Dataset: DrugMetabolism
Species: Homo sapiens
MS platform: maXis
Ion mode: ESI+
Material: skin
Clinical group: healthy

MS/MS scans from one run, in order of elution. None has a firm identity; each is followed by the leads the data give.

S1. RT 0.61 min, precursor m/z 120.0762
'120.076': 1000 = C3H10N3O2+ (precursor) | '103.051': 118 = C3H7N2O2+ (loss of NH3) | '98.006': 44 | '97.987': 39
C3H10N3O2+; most likely C3H9N3O2 as [M+H]+. No structure assigned. This scan alone may not settle the call. (p = 0.71)

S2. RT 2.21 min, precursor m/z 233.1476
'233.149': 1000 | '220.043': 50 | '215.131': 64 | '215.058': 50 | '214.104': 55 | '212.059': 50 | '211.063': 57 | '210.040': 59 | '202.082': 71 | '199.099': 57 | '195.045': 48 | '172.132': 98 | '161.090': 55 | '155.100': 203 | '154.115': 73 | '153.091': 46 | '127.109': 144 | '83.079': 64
Mass differences fit C6H6 to 155.100. Low-mass fragments fit 161.090 C6H13N2O3+.

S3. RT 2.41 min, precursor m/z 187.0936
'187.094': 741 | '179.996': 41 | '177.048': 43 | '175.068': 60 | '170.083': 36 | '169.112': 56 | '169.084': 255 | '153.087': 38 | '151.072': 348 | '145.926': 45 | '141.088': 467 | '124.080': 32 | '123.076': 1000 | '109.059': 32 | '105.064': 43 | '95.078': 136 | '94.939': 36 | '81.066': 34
Mass differences fit 2 H2O to 151.072, CH2O2 to 141.088, CH2O2 + H2O to 123.076. Formula candidates: C7H16NaO4+ (score 0.17, explains 55%).

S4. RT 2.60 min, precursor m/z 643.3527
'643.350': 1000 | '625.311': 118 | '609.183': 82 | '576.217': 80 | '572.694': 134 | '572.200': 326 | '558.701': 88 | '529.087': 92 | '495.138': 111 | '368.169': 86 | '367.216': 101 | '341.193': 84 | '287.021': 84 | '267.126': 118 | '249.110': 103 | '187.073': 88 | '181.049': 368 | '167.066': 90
Ion formula probably C27H56NaO15+. Another ion of the same compound would help confirm this.

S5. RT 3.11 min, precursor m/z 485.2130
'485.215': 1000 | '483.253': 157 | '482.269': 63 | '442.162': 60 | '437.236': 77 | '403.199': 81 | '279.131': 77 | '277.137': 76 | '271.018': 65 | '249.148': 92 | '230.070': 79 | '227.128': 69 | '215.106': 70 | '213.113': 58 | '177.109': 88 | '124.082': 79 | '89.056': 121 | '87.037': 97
The ion is C25H34NaO8+. Another ion of the same compound would help confirm this.

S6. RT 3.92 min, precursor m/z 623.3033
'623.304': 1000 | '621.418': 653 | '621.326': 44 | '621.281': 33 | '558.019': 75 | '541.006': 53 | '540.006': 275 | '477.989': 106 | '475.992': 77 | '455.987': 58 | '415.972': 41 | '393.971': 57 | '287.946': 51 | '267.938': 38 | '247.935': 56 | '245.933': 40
Ion formula probably C39H43O7+. This spectrum alone may not be enough to confirm it.

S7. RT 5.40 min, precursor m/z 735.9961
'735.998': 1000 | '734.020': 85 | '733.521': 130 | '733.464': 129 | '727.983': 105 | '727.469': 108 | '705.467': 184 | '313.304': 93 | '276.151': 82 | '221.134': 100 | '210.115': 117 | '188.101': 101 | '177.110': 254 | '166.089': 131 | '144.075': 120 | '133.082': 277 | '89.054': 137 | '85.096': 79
Low-mass fragments fit 144.075 C5H10N3O2+.

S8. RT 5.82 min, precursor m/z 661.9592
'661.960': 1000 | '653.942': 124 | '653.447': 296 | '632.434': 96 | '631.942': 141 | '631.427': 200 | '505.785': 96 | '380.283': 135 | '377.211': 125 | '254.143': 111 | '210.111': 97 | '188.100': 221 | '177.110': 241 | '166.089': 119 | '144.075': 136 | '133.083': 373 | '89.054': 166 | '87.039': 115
Mass differences fit CH2O to 631.942. Low-mass fragments fit 144.075 C5H10N3O2+.

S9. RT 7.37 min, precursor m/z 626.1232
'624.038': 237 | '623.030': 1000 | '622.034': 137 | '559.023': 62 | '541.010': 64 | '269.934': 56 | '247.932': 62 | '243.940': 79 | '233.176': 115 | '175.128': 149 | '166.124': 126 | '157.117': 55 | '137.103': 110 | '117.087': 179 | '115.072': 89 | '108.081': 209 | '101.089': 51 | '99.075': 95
Low-mass fragments fit 166.124 C10H16NO+, 108.081 C7H10N+.

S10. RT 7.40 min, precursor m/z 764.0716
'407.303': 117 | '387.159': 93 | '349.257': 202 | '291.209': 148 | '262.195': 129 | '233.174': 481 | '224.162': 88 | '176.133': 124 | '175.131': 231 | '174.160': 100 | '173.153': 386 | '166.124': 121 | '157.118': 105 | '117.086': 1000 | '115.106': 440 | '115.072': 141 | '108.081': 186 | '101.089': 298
Low-mass fragments fit 174.160 C8H20N3O+, 108.081 C7H10N+.
